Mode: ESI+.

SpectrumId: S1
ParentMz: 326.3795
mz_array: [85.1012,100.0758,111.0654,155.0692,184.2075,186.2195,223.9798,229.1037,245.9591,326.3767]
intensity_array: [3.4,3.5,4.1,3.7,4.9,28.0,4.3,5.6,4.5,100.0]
Composition C22H48N+; not identified further. A better scan would help confirm this. Retention 11.1 min.

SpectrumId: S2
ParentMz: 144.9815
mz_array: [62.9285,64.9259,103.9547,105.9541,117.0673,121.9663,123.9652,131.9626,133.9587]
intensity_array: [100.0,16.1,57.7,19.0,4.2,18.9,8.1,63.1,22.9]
Likely inorganic or metal-containing ion. Retention 11.3 min.

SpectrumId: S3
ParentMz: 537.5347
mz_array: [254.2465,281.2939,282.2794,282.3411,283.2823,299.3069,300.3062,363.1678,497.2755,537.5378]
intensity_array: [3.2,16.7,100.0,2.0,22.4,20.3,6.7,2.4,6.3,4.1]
Tentatively N-[2-(hexadecanoylamino)ethyl]hexadecanamide, CCCCCCCCCCCCCCCC(=O)NCCNC(=O)CCCCCCCCCCCCCCC or a related isomer (C34H68N2O2, [M+H]+). Retention 10.7 min.
Possible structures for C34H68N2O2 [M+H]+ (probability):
- N-[2-(hexadecanoylamino)ethyl]hexadecanamide, CCCCCCCCCCCCCCCC(=O)NCCNC(=O)CCCCCCCCCCCCCCC, p=0.67
- other, p=0.33
Fragment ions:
- 281.2939: C18H37N2+
- 282.2794: C18H36NO+
- 299.3069: C18H39N2O+
- 537.5378: C34H69N2O2+ precursor

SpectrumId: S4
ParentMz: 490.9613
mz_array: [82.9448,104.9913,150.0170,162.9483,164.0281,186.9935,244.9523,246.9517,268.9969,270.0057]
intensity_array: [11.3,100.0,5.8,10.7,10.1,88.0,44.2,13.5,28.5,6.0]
Reads as salt cluster ion (C10H15O10ClNa7+). Retention 12.8 min.

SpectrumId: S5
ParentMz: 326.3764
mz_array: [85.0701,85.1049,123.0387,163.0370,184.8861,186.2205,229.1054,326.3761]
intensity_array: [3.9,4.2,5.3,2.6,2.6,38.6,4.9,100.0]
Tentatively Didecyl-dimethylammonium, CCCCCCCCCC[N+](C)(C)CCCCCCCCCC or a related isomer (C22H48N, [M]+). Retention 12.0 min.
Possible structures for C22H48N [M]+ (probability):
- Didecyl-dimethylammonium, CCCCCCCCCC[N+](C)(C)CCCCCCCCCC, p=0.62
- other, p=0.38
Fragment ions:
- 186.2205: C12H28N+ loss of C10H20
- 326.3761: C22H48N+ precursor

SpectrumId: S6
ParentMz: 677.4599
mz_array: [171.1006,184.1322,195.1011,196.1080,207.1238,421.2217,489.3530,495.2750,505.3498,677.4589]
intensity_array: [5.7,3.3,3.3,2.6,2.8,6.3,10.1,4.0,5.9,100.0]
Composition C37H66NaO9+; not identified further. A better scan would help confirm this. Retention 10.2 min.

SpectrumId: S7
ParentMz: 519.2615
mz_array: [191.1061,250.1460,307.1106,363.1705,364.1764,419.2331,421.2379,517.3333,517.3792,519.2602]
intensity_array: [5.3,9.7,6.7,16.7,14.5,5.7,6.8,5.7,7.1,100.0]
No annotation. Retention 10.2 min.

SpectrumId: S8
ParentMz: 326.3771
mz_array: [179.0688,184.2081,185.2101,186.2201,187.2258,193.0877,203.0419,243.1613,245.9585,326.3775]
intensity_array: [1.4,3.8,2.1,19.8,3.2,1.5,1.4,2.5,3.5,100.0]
Tentatively Didecyl-dimethylammonium, CCCCCCCCCC[N+](C)(C)CCCCCCCCCC or a related isomer (C22H48N, [M]+). Retention 12.3 min.
Possible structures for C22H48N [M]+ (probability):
- Didecyl-dimethylammonium, CCCCCCCCCC[N+](C)(C)CCCCCCCCCC, p=0.45
- other, p=0.55
Fragment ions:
- 186.2201: C12H28N+ loss of C10H20
- 326.3775: C22H48N+ precursor

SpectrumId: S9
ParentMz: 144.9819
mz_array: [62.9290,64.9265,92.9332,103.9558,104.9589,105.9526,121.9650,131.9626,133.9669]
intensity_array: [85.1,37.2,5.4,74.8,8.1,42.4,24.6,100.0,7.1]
Likely inorganic or metal-containing ion. Retention 11.3 min.

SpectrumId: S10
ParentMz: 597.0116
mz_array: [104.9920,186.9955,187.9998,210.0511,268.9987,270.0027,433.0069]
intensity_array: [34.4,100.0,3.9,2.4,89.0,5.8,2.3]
Reads as salt cluster ion (C14H21O14Na8+). Retention 12.7 min.

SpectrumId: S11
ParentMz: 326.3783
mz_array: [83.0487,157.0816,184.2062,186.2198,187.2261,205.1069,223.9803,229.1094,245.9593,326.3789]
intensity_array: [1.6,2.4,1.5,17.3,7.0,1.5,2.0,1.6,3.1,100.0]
Composition C22H48N+; not identified further. A better scan would help confirm this. Retention 11.2 min.

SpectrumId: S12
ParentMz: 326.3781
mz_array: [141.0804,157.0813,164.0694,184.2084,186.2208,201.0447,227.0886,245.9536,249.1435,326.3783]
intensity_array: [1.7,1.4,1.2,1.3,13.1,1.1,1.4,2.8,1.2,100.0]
[M]+ of C22H48N; probably Didecyl-dimethylammonium, CCCCCCCCCC[N+](C)(C)CCCCCCCCCC or a near isomer. A better scan would help confirm this. Retention 11.7 min.
Possible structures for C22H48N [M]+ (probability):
- Didecyl-dimethylammonium, CCCCCCCCCC[N+](C)(C)CCCCCCCCCC, p=0.30
- decyl-dimethyl-(8-methylnonyl)azanium, CCCCCCCCCC[N+](C)(C)CCCCCCCC(C)C, p=0.03
- other, p=0.67
Fragment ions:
- 186.2208: C12H28N+ loss of C10H20
- 326.3783: C22H48N+ precursor

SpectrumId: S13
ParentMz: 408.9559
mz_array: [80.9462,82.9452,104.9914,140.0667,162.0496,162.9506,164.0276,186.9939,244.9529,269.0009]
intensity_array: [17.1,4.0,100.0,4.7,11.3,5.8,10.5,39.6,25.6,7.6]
Reads as salt cluster ion (C8H12O8ClNa6+). Retention 12.8 min.

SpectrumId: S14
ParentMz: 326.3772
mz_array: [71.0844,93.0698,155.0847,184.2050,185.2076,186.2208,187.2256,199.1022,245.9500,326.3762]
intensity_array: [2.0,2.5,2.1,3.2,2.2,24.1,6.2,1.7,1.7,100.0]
Tentatively Didecyl-dimethylammonium, CCCCCCCCCC[N+](C)(C)CCCCCCCCCC or a related isomer (C22H48N, [M]+). Class: Organonitrogen compounds. Retention 11.3 min.
Possible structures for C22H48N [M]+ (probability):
- Didecyl-dimethylammonium, CCCCCCCCCC[N+](C)(C)CCCCCCCCCC, p=0.45
- other, p=0.55
Fragment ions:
- 71.0844: C5H11+
- 184.2050: C12H26N+ loss of C10H22
- 186.2208: C12H28N+ loss of C10H20
- 326.3762: C22H48N+ precursor

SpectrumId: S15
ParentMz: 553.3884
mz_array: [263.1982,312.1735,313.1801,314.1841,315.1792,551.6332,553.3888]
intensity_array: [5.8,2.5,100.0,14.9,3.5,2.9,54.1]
C30H58NaO5S+; most likely C30H58O5S as [M+Na]+. No structure assigned. Retention 10.8 min.
Possible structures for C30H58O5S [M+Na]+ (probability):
- Didodecyl 3,3'-sulphinylbispropionate, CCCCCCCCCCCCOC(=O)CC[S+]([O-])CCC(=O)OCCCCCCCCCCCC, p=0.37
- other, p=0.63
Fragment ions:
- 313.1801: C15H30NaO3S+
- 553.3888: C30H58NaO5S+ precursor

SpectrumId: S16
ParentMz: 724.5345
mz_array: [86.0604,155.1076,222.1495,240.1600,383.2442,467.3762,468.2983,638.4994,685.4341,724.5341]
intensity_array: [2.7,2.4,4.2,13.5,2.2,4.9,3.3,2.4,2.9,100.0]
No confident match or formula. Retention 10.9 min.

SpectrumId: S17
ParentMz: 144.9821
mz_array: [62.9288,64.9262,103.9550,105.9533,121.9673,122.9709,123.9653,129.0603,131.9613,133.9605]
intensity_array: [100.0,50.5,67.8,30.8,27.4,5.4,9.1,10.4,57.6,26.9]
Likely inorganic or metal-containing ion. Retention 11.2 min.

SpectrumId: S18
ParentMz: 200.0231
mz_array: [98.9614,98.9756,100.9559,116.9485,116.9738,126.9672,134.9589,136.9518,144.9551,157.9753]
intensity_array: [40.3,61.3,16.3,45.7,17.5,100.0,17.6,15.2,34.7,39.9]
Likely inorganic or metal-containing ion. Retention 13.3 min.

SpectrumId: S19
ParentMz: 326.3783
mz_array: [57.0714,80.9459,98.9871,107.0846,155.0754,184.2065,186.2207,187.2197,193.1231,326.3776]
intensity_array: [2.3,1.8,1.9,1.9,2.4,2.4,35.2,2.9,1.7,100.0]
[M]+ of C22H48N; probably Didecyl-dimethylammonium, CCCCCCCCCC[N+](C)(C)CCCCCCCCCC or a near isomer. Retention 11.3 min.
Possible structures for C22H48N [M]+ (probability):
- Didecyl-dimethylammonium, CCCCCCCCCC[N+](C)(C)CCCCCCCCCC, p=0.34
- other, p=0.66
Fragment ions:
- 184.2065: C12H26N+ loss of C10H22
- 186.2207: C12H28N+ loss of C10H20
- 326.3776: C22H48N+ precursor

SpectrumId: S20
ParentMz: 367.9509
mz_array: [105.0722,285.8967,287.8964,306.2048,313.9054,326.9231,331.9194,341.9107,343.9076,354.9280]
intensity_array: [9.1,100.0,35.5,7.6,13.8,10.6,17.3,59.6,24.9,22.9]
Likely inorganic or metal-containing ion. Retention 11.4 min.

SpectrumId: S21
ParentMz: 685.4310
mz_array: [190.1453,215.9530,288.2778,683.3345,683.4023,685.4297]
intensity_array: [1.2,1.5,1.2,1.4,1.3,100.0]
Tentative composition C38H62NaO9+. A better scan would help confirm this. Retention 12.0 min.

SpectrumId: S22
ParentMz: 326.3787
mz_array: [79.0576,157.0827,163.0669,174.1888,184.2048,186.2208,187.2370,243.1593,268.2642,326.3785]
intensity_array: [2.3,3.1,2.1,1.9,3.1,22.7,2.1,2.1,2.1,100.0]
Tentatively Didecyl-dimethylammonium, CCCCCCCCCC[N+](C)(C)CCCCCCCCCC or a related isomer (C22H48N, [M]+). Retention 11.3 min.
Possible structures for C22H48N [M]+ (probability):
- Didecyl-dimethylammonium, CCCCCCCCCC[N+](C)(C)CCCCCCCCCC, p=0.34
- other, p=0.66
Fragment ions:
- 184.2048: C12H26N+ loss of C10H22
- 186.2208: C12H28N+ loss of C10H20
- 326.3785: C22H48N+ precursor

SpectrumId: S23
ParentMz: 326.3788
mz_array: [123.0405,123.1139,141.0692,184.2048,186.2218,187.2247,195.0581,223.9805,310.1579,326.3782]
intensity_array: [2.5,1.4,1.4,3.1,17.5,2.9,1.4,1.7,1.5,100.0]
Tentatively Didecyl-dimethylammonium, CCCCCCCCCC[N+](C)(C)CCCCCCCCCC or a related isomer (C22H48N, [M]+). Retention 12.3 min.
Possible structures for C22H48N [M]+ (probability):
- Didecyl-dimethylammonium, CCCCCCCCCC[N+](C)(C)CCCCCCCCCC, p=0.34
- decyl-dimethyl-(8-methylnonyl)azanium, CCCCCCCCCC[N+](C)(C)CCCCCCCC(C)C, p=0.03
- other, p=0.63
Fragment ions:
- 184.2048: C12H26N+ loss of C10H22
- 186.2218: C12H28N+ loss of C10H20
- 326.3782: C22H48N+ precursor

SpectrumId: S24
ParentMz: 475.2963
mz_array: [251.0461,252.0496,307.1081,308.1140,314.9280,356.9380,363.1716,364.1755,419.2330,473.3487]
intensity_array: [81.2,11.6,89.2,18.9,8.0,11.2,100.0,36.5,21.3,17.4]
[M+H]+ of C28H43O4P; best candidate, uncertain: bis(2,4-ditert-butylphenyl) hydrogen phosphate, CC(C)(C)c1ccc(OP(=O)(O)Oc2ccc(C(C)(C)C)cc2C(C)(C)C)c(C(C)(C)C)c1. A better scan would help confirm this. Retention 10.7 min.
Possible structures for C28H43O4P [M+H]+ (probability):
- bis(2,4-ditert-butylphenyl) hydrogen phosphate, CC(C)(C)c1ccc(OP(=O)(O)Oc2ccc(C(C)(C)C)cc2C(C)(C)C)c(C(C)(C)C)c1, p=0.54
- other, p=0.46
Fragment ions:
- 251.0461: C12H12O4P+
- 307.1081: C16H20O4P+ loss of C12H24
- 363.1716: C20H28O4P+ loss of C8H16
- 419.2330: C24H36O4P+ loss of C4H8

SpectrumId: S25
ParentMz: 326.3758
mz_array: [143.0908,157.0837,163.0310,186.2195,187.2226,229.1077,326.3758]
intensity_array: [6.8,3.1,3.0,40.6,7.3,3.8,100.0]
Didecyl-dimethylammonium, CCCCCCCCCC[N+](C)(C)CCCCCCCCCC or a close isomer (C22H48N, [M]+). Retention 11.6 min.

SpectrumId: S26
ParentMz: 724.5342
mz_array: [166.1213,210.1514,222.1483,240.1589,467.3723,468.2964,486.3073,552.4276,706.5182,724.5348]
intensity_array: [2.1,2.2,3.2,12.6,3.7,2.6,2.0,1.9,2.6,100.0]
No annotation. Retention 10.8 min.

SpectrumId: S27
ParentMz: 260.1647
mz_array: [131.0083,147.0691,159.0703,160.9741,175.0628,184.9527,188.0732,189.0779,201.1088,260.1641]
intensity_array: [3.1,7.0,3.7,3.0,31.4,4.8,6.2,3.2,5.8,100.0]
[M+H]+ of C16H21NO2; best candidate, uncertain: 2-heptyl-3-hydroxy-4(1H)-Quinolone, CCCCCCCc1nc2ccccc2c(O)c1O. A better scan would help confirm this. Retention 12.9 min.
Possible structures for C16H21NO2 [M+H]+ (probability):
- 2-heptyl-3-hydroxy-4(1H)-Quinolone, CCCCCCCc1nc2ccccc2c(O)c1O, p=0.60
- other, p=0.40
Fragment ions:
- 175.0628: C10H9NO2+•
- 189.0779: C11H11NO2+•
- 260.1641: C16H22NO2+ precursor

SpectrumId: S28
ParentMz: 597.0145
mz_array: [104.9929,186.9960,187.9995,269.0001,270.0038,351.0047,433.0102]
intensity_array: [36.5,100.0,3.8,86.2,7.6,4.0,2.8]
Reads as salt cluster ion (C14H21O14Na8+). Retention 12.7 min.

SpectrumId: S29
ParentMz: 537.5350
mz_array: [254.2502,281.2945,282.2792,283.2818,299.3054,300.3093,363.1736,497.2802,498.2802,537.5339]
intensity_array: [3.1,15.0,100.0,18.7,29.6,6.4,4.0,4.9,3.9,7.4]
Tentatively N-[2-(hexadecanoylamino)ethyl]hexadecanamide, CCCCCCCCCCCCCCCC(=O)NCCNC(=O)CCCCCCCCCCCCCCC or a related isomer (C34H68N2O2, [M+H]+). A better scan would help confirm this. Retention 10.7 min.
Possible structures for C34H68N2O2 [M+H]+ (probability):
- N-[2-(hexadecanoylamino)ethyl]hexadecanamide, CCCCCCCCCCCCCCCC(=O)NCCNC(=O)CCCCCCCCCCCCCCC, p=0.66
- other, p=0.34
Fragment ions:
- 281.2945: C18H37N2+
- 282.2792: C18H36NO+
- 299.3054: C18H39N2O+
- 537.5339: C34H69N2O2+ precursor

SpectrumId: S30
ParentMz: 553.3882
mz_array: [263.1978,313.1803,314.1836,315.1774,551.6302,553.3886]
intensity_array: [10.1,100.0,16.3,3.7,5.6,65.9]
C30H58NaO5S+; most likely C30H58O5S as [M+Na]+. No structure assigned. Retention 10.7 min.
Possible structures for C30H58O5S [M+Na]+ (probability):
- Didodecyl 3,3'-sulphinylbispropionate, CCCCCCCCCCCCOC(=O)CC[S+]([O-])CCC(=O)OCCCCCCCCCCCC, p=0.37
- other, p=0.63
Fragment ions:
- 263.1978: C15H28NaO2+
- 313.1803: C15H30NaO3S+
- 553.3886: C30H58NaO5S+ precursor

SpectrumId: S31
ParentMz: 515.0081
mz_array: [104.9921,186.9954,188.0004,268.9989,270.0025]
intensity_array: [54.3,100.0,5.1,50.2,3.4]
Reads as salt cluster ion (C12H18O12Na7+). Retention 12.7 min.

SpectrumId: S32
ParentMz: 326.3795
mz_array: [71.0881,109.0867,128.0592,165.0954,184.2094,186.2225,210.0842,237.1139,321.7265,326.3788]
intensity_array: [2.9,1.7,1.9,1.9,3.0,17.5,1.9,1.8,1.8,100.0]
Composition C22H48N+; not identified further. A better scan would help confirm this. Retention 12.0 min.

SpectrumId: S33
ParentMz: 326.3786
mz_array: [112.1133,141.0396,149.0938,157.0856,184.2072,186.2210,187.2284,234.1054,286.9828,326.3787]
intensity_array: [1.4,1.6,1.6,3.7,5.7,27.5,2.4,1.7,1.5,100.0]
[M]+ of C22H48N; probably Didecyl-dimethylammonium, CCCCCCCCCC[N+](C)(C)CCCCCCCCCC or a near isomer. Retention 11.7 min.
Possible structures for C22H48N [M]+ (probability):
- Didecyl-dimethylammonium, CCCCCCCCCC[N+](C)(C)CCCCCCCCCC, p=0.45
- decyl-dimethyl-(8-methylnonyl)azanium, CCCCCCCCCC[N+](C)(C)CCCCCCCC(C)C, p=0.03
- other, p=0.52
Fragment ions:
- 186.2210: C12H28N+ loss of C10H20
- 326.3787: C22H48N+ precursor

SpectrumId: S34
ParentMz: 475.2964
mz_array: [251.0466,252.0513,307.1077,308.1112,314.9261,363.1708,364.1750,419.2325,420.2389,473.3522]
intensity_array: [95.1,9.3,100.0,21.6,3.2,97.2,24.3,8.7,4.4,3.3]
C28H44O4P+; most likely C28H43O4P as [M+H]+. No structure assigned. Class: Organic phosphoric acids and derivatives. Retention 10.4 min.
Possible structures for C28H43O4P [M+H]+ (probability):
- bis(2,4-ditert-butylphenyl) hydrogen phosphate, CC(C)(C)c1ccc(OP(=O)(O)Oc2ccc(C(C)(C)C)cc2C(C)(C)C)c(C(C)(C)C)c1, p=0.30
- bis(2,6-ditert-butylphenyl) hydrogen phosphate, CC(C)(C)c1cccc(C(C)(C)C)c1OP(=O)(O)Oc1c(C(C)(C)C)cccc1C(C)(C)C, p=0.07
- CC(C)(C)CC(C)(C)c1ccc(OP(=O)(O)Oc2ccc(C(C)(C)CC(C)(C)C)cc2)cc1, p=0.04
- bis(3,5-ditert-butylphenyl) hydrogen phosphate, CC(C)(C)c1cc(OP(=O)(O)Oc2cc(C(C)(C)C)cc(C(C)(C)C)c2)cc(C(C)(C)C)c1, p=0.03
- other, p=0.56
Fragment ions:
- 251.0466: C12H12O4P+
- 307.1077: C16H20O4P+ loss of C12H24
- 363.1708: C20H28O4P+ loss of C8H16
- 419.2325: C24H36O4P+ loss of C4H8

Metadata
MS platform: impact
Setting: static 24-well plate, 37 C
Medium: ASMDM artificial sputum medium
Run type: medium control
Time: 72 h
Dataset: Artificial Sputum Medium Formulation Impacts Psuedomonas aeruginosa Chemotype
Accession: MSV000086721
